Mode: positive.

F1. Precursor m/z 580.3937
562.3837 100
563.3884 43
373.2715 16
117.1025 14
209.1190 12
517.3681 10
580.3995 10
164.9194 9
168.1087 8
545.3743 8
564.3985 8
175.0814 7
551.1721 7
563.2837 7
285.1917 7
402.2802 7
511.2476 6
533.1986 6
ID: Mass differences fit H2O to 562.3837. Low-mass fragments fit 117.1025 C5H13N2O+. No formula scored well. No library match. RT 276 s.

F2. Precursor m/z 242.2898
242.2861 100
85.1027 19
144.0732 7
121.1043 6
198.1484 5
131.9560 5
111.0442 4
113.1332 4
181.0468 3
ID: No formula scored well. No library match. RT 514 s.

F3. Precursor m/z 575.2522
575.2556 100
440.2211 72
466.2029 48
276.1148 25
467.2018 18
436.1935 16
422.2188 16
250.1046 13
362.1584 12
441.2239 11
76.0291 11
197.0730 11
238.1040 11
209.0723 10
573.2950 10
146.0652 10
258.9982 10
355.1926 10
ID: Tentatively ortho-Hydroxyatorvastatin, CC(C)c1c(C(=O)Nc2ccccc2O)c(-c2ccccc2)c(-c2ccc(F)cc2)n1CCC(O)CC(O)CC(=O)O or a related isomer (C33H35FN2O6, [M+H]+). Estimated probability 0.58. RT 314 s.
Ranked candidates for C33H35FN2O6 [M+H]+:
  ortho-Hydroxyatorvastatin, CC(C)c1c(C(=O)Nc2ccccc2O)c(-c2ccccc2)c(-c2ccc(F)cc2)n1CCC(O)CC(O)CC(=O)O 0.45
  para-Hydroxyatorvastatin, CC(C)c1c(C(=O)Nc2ccc(O)cc2)c(-c2ccccc2)c(-c2ccc(F)cc2)n1CCC(O)CC(O)CC(=O)O 0.08
  not listed 0.47
Assigned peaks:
  575.2556 C33H36FN2O6+ precursor
  467.2018 C31H28FO3+
  362.1584 C19H24NO6+
  209.0723 C10H10FN2O2+

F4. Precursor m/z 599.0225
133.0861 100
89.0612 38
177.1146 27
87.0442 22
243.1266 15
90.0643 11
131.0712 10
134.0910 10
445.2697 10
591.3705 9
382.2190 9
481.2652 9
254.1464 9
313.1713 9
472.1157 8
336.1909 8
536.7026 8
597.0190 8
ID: Low-mass fragments fit 133.0861 C6H13O3+, 87.0442 C4H7O2+. Possible markers: 133.0861 (polyethylene glycol unit). No formula scored well. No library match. RT 233 s.

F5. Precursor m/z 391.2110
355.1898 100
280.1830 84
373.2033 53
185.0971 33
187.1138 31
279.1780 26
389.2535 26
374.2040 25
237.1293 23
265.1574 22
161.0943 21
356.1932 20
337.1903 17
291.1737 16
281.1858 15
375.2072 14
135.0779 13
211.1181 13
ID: C22H31O6+; most likely C22H30O6 as [M+H]+. No structure assigned. RT 238 s.

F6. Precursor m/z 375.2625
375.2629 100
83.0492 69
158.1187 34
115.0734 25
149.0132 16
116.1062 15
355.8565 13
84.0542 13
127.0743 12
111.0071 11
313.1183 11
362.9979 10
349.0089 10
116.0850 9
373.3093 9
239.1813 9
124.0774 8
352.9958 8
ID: Low-mass fragments fit 111.0071 C5H3O3+, 83.0492 C5H7O+. No formula scored well. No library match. RT 233 s.

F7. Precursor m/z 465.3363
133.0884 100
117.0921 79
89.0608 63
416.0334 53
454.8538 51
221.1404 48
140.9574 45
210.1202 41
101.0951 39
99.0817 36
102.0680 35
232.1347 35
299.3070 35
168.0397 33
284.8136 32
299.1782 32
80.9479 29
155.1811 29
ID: Low-mass fragments fit 168.0397 C6H6N3O3+. No formula scored well. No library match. RT 448 s.

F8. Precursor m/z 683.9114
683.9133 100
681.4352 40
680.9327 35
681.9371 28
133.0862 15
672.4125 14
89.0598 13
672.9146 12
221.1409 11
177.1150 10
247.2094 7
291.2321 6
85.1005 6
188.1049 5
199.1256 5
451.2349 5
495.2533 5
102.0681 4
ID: Low-mass fragments fit 133.0862 C6H13O3+, 89.0598 C4H9O2+, 85.1005 C6H13+. Possible markers: 133.0862 (polyethylene glycol unit), 89.0598 (polyethylene glycol unit). No formula scored well. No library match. RT 380 s.

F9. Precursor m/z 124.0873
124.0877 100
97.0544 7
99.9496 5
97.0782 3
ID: Ion formula probably C6H10N3+. This scan alone may not settle the call. RT 373 s.

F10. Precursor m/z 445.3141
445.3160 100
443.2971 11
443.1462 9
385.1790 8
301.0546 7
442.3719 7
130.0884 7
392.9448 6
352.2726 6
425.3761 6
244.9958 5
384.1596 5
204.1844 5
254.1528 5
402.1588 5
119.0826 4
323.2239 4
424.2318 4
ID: Ion formula probably C22H46NaO7+. This ion alone may not settle the call. RT 361 s.

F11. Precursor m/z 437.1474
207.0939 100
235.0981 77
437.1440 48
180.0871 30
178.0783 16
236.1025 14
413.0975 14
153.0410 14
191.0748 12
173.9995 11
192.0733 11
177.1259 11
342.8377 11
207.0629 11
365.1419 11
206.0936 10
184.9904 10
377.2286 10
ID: Tentatively Losartan carboxylic acid, CCCCc1nc(Cl)c(C(=O)O)n1Cc1ccc(-c2ccccc2-c2nn[nH]n2)cc1 (C22H21ClN6O2, [M+H]+). Class: Azoles. Estimated probability 0.56. RT 286 s.
Ranked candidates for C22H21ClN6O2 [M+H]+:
  Losartan carboxylic acid, CCCCc1nc(Cl)c(C(=O)O)n1Cc1ccc(-c2ccccc2-c2nn[nH]n2)cc1 0.56
  not listed 0.44
Assigned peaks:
  437.1440 C22H22ClN6O2+ precursor
  207.0939 C13H16Cl+
  180.0871 C7H10N5O+
  178.0783 C14H10+•
  177.1259 C10H15N3+•
  153.0410 C5H5N4O2+

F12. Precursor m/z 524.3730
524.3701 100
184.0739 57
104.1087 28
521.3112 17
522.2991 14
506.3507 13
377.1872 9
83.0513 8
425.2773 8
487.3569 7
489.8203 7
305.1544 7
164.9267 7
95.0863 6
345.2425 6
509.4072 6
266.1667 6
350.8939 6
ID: Composition C26H55NO7P+; not identified further. RT 394 s.

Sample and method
Organism: Homo sapiens
Instrument: maXis impact HD
Study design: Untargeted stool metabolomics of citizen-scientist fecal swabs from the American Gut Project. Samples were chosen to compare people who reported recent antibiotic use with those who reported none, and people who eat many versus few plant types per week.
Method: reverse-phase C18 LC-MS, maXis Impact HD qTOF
Material: stool (fecal swab)
Extract: 90% ethanol-water
Data set: American Gut Phase 1 - Metabolomics
